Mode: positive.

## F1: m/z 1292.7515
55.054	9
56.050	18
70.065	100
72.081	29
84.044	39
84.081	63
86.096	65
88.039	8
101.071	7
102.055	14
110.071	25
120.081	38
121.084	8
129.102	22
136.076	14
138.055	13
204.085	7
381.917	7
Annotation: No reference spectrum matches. Formula: undetermined. By mass alone: 138.055 C7H8NO2+, 136.076 C8H10NO+, 129.102 C6H13N2O+, 120.081 C8H10N+, 110.071 C5H8N3+, 102.055 C4H8NO2+, 101.071 C4H9N2O+, 88.039 C3H6NO2+, 86.096 C5H12N+, 84.081 C5H10N+, 84.044 C4H6NO+, 72.081 C4H10N+, 70.065 C4H8N+, 56.050 C3H6N+, 55.054 C4H7+. Retention time: 322 s.

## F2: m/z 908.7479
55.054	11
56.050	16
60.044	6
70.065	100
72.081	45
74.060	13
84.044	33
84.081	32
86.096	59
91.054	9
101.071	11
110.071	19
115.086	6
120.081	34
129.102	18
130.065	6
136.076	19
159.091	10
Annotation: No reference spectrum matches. Formula: undetermined. By mass alone: 159.091 C10H11N2+, 136.076 C8H10NO+, 130.065 C9H8N+, 129.102 C6H13N2O+, 120.081 C8H10N+, 115.086 C5H11N2O+, 110.071 C5H8N3+, 101.071 C4H9N2O+, 91.054 C7H7+, 86.096 C5H12N+, 84.081 C5H10N+, 84.044 C4H6NO+, 74.060 C3H8NO+, 72.081 C4H10N+, 70.065 C4H8N+, 60.044 C2H6NO+, 56.050 C3H6N+, 55.054 C4H7+. Retention time: 323 s.

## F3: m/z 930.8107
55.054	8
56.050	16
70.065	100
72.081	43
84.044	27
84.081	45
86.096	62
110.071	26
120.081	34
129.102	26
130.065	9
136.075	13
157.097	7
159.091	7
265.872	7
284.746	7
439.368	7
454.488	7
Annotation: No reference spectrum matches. Formula: undetermined. By mass alone: 157.097 C7H13N2O2+, 136.075 C8H10NO+, 130.065 C9H8N+, 129.102 C6H13N2O+, 120.081 C8H10N+, 110.071 C5H8N3+, 86.096 C5H12N+, 84.081 C5H10N+, 84.044 C4H6NO+, 72.081 C4H10N+, 70.065 C4H8N+, 56.050 C3H6N+, 55.054 C4H7+. Retention time: 326 s.

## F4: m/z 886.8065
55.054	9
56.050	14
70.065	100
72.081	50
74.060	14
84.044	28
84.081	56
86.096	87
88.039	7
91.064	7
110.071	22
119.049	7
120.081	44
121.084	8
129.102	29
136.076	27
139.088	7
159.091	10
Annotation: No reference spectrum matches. Formula: undetermined. By mass alone: 159.091 C10H11N2+, 136.076 C8H10NO+, 129.102 C6H13N2O+, 120.081 C8H10N+, 110.071 C5H8N3+, 88.039 C3H6NO2+, 86.096 C5H12N+, 84.081 C5H10N+, 84.044 C4H6NO+, 74.060 C3H8NO+, 72.081 C4H10N+, 70.065 C4H8N+, 56.050 C3H6N+, 55.054 C4H7+. Retention time: 322 s.

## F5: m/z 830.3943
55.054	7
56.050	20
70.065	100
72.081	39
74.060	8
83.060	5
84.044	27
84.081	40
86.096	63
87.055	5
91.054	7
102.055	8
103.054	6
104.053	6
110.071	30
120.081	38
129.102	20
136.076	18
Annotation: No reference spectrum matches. Formula: undetermined. By mass alone: 136.076 C8H10NO+, 129.102 C6H13N2O+, 120.081 C8H10N+, 110.071 C5H8N3+, 103.054 C8H7+, 102.055 C4H8NO2+, 91.054 C7H7+, 87.055 C3H7N2O+, 86.096 C5H12N+, 84.081 C5H10N+, 84.044 C4H6NO+, 83.060 C4H7N2+, 74.060 C3H8NO+, 72.081 C4H10N+, 70.065 C4H8N+, 56.050 C3H6N+, 55.054 C4H7+. Retention time: 319 s.

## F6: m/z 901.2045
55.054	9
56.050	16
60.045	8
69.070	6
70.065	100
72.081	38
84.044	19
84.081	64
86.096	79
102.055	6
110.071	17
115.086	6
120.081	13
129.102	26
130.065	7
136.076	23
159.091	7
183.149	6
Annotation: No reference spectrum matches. Formula: undetermined. By mass alone: 159.091 C10H11N2+, 136.076 C8H10NO+, 130.065 C9H8N+, 129.102 C6H13N2O+, 120.081 C8H10N+, 115.086 C5H11N2O+, 110.071 C5H8N3+, 102.055 C4H8NO2+, 86.096 C5H12N+, 84.081 C5H10N+, 84.044 C4H6NO+, 72.081 C4H10N+, 70.065 C4H8N+, 69.070 C5H9+, 60.045 C2H6NO+, 56.050 C3H6N+, 55.054 C4H7+. Retention time: 328 s.

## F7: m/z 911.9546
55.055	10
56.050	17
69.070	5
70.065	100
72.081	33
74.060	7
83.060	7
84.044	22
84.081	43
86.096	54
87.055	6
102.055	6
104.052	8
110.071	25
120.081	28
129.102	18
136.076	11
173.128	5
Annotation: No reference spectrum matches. Formula: undetermined. By mass alone: 136.076 C8H10NO+, 129.102 C6H13N2O+, 120.081 C8H10N+, 110.071 C5H8N3+, 102.055 C4H8NO2+, 87.055 C3H7N2O+, 86.096 C5H12N+, 84.081 C5H10N+, 84.044 C4H6NO+, 83.060 C4H7N2+, 74.060 C3H8NO+, 72.081 C4H10N+, 70.065 C4H8N+, 56.050 C3H6N+, 55.055 C4H7+. Retention time: 321 s.

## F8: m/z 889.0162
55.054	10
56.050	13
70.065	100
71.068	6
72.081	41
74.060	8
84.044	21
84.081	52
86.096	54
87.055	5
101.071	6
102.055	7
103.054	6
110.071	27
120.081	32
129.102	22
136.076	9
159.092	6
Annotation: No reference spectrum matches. Formula: undetermined. By mass alone: 159.092 C10H11N2+, 136.076 C8H10NO+, 129.102 C6H13N2O+, 120.081 C8H10N+, 110.071 C5H8N3+, 103.054 C8H7+, 102.055 C4H8NO2+, 101.071 C4H9N2O+, 87.055 C3H7N2O+, 86.096 C5H12N+, 84.081 C5H10N+, 84.044 C4H6NO+, 74.060 C3H8NO+, 72.081 C4H10N+, 70.065 C4H8N+, 56.050 C3H6N+, 55.054 C4H7+. Retention time: 323 s.

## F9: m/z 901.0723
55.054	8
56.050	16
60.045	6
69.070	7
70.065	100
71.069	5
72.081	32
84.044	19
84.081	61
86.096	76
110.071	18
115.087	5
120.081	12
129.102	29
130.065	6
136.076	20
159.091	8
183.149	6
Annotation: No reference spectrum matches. Formula: undetermined. By mass alone: 159.091 C10H11N2+, 136.076 C8H10NO+, 130.065 C9H8N+, 129.102 C6H13N2O+, 120.081 C8H10N+, 115.087 C5H11N2O+, 110.071 C5H8N3+, 86.096 C5H12N+, 84.081 C5H10N+, 84.044 C4H6NO+, 72.081 C4H10N+, 70.065 C4H8N+, 69.070 C5H9+, 60.045 C2H6NO+, 56.050 C3H6N+, 55.054 C4H7+. Retention time: 330 s.

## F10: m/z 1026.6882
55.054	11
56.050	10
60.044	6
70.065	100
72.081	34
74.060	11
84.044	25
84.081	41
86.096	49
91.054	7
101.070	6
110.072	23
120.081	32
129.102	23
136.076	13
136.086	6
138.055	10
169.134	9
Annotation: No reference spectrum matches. Formula: undetermined. By mass alone: 169.134 C9H17N2O+, 138.055 C7H8NO2+, 136.086 C7H10N3+, 136.076 C8H10NO+, 120.081 C8H10N+, 101.070 C4H9N2O+, 91.054 C7H7+, 86.096 C5H12N+, 84.081 C5H10N+, 84.044 C4H6NO+, 74.060 C3H8NO+, 72.081 C4H10N+, 70.065 C4H8N+, 60.044 C2H6NO+, 56.050 C3H6N+, 55.054 C4H7+. Retention time: 324 s.

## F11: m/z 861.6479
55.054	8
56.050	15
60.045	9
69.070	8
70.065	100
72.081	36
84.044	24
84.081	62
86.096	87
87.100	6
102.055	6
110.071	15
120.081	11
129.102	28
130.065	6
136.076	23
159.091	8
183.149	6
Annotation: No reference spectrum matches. Formula: undetermined. By mass alone: 159.091 C10H11N2+, 136.076 C8H10NO+, 130.065 C9H8N+, 129.102 C6H13N2O+, 120.081 C8H10N+, 110.071 C5H8N3+, 102.055 C4H8NO2+, 86.096 C5H12N+, 84.081 C5H10N+, 84.044 C4H6NO+, 72.081 C4H10N+, 70.065 C4H8N+, 69.070 C5H9+, 60.045 C2H6NO+, 56.050 C3H6N+, 55.054 C4H7+. Retention time: 329 s.

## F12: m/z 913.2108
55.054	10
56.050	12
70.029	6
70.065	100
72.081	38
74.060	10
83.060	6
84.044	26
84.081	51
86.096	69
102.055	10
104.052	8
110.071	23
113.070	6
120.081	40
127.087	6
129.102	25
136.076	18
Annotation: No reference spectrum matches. Formula: undetermined. By mass alone: 136.076 C8H10NO+, 129.102 C6H13N2O+, 127.087 C6H11N2O+, 120.081 C8H10N+, 113.070 C5H9N2O+, 110.071 C5H8N3+, 102.055 C4H8NO2+, 86.096 C5H12N+, 84.081 C5H10N+, 84.044 C4H6NO+, 83.060 C4H7N2+, 74.060 C3H8NO+, 72.081 C4H10N+, 70.065 C4H8N+, 70.029 C3H4NO+, 56.050 C3H6N+, 55.054 C4H7+. Retention time: 322 s.

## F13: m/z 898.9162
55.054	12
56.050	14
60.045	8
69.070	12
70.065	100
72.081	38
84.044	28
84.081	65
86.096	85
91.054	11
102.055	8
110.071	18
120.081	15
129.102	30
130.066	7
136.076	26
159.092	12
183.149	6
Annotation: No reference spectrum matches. Formula: undetermined. By mass alone: 159.092 C10H11N2+, 136.076 C8H10NO+, 129.102 C6H13N2O+, 120.081 C8H10N+, 110.071 C5H8N3+, 102.055 C4H8NO2+, 91.054 C7H7+, 86.096 C5H12N+, 84.081 C5H10N+, 84.044 C4H6NO+, 72.081 C4H10N+, 70.065 C4H8N+, 69.070 C5H9+, 60.045 C2H6NO+, 56.050 C3H6N+, 55.054 C4H7+. Retention time: 329 s.

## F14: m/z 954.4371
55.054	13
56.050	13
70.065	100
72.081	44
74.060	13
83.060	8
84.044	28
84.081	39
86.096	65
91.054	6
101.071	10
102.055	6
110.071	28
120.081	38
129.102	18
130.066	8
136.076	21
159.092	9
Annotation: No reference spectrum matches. Formula: undetermined. By mass alone: 159.092 C10H11N2+, 136.076 C8H10NO+, 130.066 C9H8N+, 129.102 C6H13N2O+, 120.081 C8H10N+, 110.071 C5H8N3+, 102.055 C4H8NO2+, 101.071 C4H9N2O+, 91.054 C7H7+, 86.096 C5H12N+, 84.081 C5H10N+, 84.044 C4H6NO+, 83.060 C4H7N2+, 74.060 C3H8NO+, 72.081 C4H10N+, 70.065 C4H8N+, 56.050 C3H6N+, 55.054 C4H7+. Retention time: 325 s.

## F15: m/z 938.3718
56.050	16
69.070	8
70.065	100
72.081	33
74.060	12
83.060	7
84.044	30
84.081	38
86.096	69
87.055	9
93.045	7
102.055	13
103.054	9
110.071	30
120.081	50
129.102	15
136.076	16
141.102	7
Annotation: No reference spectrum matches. Formula: undetermined. By mass alone: 141.102 C7H13N2O+, 136.076 C8H10NO+, 129.102 C6H13N2O+, 120.081 C8H10N+, 110.071 C5H8N3+, 103.054 C8H7+, 102.055 C4H8NO2+, 93.045 C5H5N2+, 87.055 C3H7N2O+, 86.096 C5H12N+, 84.081 C5H10N+, 84.044 C4H6NO+, 83.060 C4H7N2+, 74.060 C3H8NO+, 72.081 C4H10N+, 70.065 C4H8N+, 69.070 C5H9+, 56.050 C3H6N+. Retention time: 320 s.

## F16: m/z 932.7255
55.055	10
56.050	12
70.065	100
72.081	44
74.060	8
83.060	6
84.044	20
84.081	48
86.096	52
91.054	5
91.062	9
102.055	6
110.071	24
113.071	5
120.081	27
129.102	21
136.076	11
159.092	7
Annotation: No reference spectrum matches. Formula: undetermined. By mass alone: 159.092 C10H11N2+, 136.076 C8H10NO+, 129.102 C6H13N2O+, 120.081 C8H10N+, 110.071 C5H8N3+, 102.055 C4H8NO2+, 86.096 C5H12N+, 84.081 C5H10N+, 84.044 C4H6NO+, 83.060 C4H7N2+, 74.060 C3H8NO+, 72.081 C4H10N+, 70.065 C4H8N+, 56.050 C3H6N+, 55.055 C4H7+. Retention time: 325 s.

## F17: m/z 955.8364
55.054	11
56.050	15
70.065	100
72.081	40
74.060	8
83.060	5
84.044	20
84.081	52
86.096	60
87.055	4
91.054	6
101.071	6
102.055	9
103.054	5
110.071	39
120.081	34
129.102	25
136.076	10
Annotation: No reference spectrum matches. Formula: undetermined. By mass alone: 136.076 C8H10NO+, 129.102 C6H13N2O+, 120.081 C8H10N+, 110.071 C5H8N3+, 102.055 C4H8NO2+, 101.071 C4H9N2O+, 91.054 C7H7+, 86.096 C5H12N+, 84.081 C5H10N+, 84.044 C4H6NO+, 74.060 C3H8NO+, 72.081 C4H10N+, 70.065 C4H8N+, 56.050 C3H6N+, 55.054 C4H7+. Retention time: 319 s.

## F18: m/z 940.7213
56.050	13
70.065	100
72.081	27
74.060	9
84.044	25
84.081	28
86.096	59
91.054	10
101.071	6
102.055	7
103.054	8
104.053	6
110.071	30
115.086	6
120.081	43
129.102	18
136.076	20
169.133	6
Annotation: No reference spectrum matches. Formula: undetermined. By mass alone: 169.133 C9H17N2O+, 136.076 C8H10NO+, 129.102 C6H13N2O+, 120.081 C8H10N+, 115.086 C5H11N2O+, 110.071 C5H8N3+, 103.054 C8H7+, 102.055 C4H8NO2+, 101.071 C4H9N2O+, 91.054 C7H7+, 86.096 C5H12N+, 84.081 C5H10N+, 84.044 C4H6NO+, 74.060 C3H8NO+, 72.081 C4H10N+, 70.065 C4H8N+, 56.050 C3H6N+. Retention time: 321 s.

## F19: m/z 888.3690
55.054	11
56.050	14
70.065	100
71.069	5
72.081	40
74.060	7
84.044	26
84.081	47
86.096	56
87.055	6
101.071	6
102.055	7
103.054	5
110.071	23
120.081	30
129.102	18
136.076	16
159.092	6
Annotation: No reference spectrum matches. Formula: undetermined. By mass alone: 159.092 C10H11N2+, 136.076 C8H10NO+, 129.102 C6H13N2O+, 120.081 C8H10N+, 110.071 C5H8N3+, 103.054 C8H7+, 102.055 C4H8NO2+, 101.071 C4H9N2O+, 87.055 C3H7N2O+, 86.096 C5H12N+, 84.081 C5H10N+, 84.044 C4H6NO+, 74.060 C3H8NO+, 72.081 C4H10N+, 70.065 C4H8N+, 56.050 C3H6N+, 55.054 C4H7+. Retention time: 327 s.

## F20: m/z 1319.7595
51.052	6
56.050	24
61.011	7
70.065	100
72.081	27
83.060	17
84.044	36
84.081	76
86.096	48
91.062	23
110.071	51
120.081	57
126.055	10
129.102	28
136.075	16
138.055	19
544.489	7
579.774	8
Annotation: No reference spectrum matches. Formula: undetermined. By mass alone: 138.055 C7H8NO2+, 136.075 C8H10NO+, 129.102 C6H13N2O+, 126.055 C6H8NO2+, 120.081 C8H10N+, 110.071 C5H8N3+, 86.096 C5H12N+, 84.081 C5H10N+, 84.044 C4H6NO+, 83.060 C4H7N2+, 72.081 C4H10N+, 70.065 C4H8N+, 56.050 C3H6N+. Retention time: 320 s.

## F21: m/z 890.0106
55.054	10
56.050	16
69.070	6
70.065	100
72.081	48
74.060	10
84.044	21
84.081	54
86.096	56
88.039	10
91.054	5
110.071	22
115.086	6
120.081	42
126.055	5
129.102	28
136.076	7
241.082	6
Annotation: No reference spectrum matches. Formula: undetermined. By mass alone: 136.076 C8H10NO+, 129.102 C6H13N2O+, 126.055 C6H8NO2+, 120.081 C8H10N+, 115.086 C5H11N2O+, 110.071 C5H8N3+, 91.054 C7H7+, 88.039 C3H6NO2+, 86.096 C5H12N+, 84.081 C5H10N+, 84.044 C4H6NO+, 74.060 C3H8NO+, 72.081 C4H10N+, 70.065 C4H8N+, 69.070 C5H9+, 56.050 C3H6N+, 55.054 C4H7+. Retention time: 323 s.

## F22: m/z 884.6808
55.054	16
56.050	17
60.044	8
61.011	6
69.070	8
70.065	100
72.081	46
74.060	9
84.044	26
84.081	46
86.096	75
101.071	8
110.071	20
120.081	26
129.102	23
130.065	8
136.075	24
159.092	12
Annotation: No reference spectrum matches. Formula: undetermined. By mass alone: 159.092 C10H11N2+, 136.075 C8H10NO+, 130.065 C9H8N+, 129.102 C6H13N2O+, 120.081 C8H10N+, 110.071 C5H8N3+, 101.071 C4H9N2O+, 86.096 C5H12N+, 84.081 C5H10N+, 84.044 C4H6NO+, 74.060 C3H8NO+, 72.081 C4H10N+, 70.065 C4H8N+, 69.070 C5H9+, 60.044 C2H6NO+, 56.050 C3H6N+, 55.054 C4H7+. Retention time: 325 s.

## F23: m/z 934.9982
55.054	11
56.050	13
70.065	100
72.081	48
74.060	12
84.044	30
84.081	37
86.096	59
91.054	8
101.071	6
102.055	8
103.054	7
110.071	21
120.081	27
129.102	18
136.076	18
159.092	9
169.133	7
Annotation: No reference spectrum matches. Formula: undetermined. By mass alone: 169.133 C9H17N2O+, 159.092 C10H11N2+, 136.076 C8H10NO+, 129.102 C6H13N2O+, 120.081 C8H10N+, 110.071 C5H8N3+, 103.054 C8H7+, 102.055 C4H8NO2+, 101.071 C4H9N2O+, 91.054 C7H7+, 86.096 C5H12N+, 84.081 C5H10N+, 84.044 C4H6NO+, 74.060 C3H8NO+, 72.081 C4H10N+, 70.065 C4H8N+, 56.050 C3H6N+, 55.054 C4H7+. Retention time: 323 s.

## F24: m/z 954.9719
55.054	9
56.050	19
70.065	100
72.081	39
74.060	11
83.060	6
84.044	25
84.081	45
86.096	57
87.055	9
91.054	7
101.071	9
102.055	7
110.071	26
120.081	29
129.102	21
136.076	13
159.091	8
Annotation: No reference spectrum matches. Formula: undetermined. By mass alone: 159.091 C10H11N2+, 136.076 C8H10NO+, 129.102 C6H13N2O+, 120.081 C8H10N+, 110.071 C5H8N3+, 102.055 C4H8NO2+, 101.071 C4H9N2O+, 91.054 C7H7+, 87.055 C3H7N2O+, 86.096 C5H12N+, 84.081 C5H10N+, 84.044 C4H6NO+, 83.060 C4H7N2+, 74.060 C3H8NO+, 72.081 C4H10N+, 70.065 C4H8N+, 56.050 C3H6N+, 55.054 C4H7+. Retention time: 324 s.

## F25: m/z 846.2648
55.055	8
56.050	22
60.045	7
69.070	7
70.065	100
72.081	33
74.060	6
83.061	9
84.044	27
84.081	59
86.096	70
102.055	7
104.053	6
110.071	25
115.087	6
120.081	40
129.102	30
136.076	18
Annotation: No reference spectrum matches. Formula: undetermined. By mass alone: 136.076 C8H10NO+, 129.102 C6H13N2O+, 120.081 C8H10N+, 115.087 C5H11N2O+, 110.071 C5H8N3+, 102.055 C4H8NO2+, 86.096 C5H12N+, 84.081 C5H10N+, 84.044 C4H6NO+, 83.061 C4H7N2+, 74.060 C3H8NO+, 72.081 C4H10N+, 70.065 C4H8N+, 69.070 C5H9+, 60.045 C2H6NO+, 56.050 C3H6N+, 55.055 C4H7+. Retention time: 319 s.

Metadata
Organism or sample type: Mus musculus
Mass spectrometer: Q Exactive
Extract: 70% methanol
Material: kidney
Genotype: Baat knockout
Dataset: BAAT knockout mouse metabolome
Tags: Mouse, bile acid, BAAT
Repository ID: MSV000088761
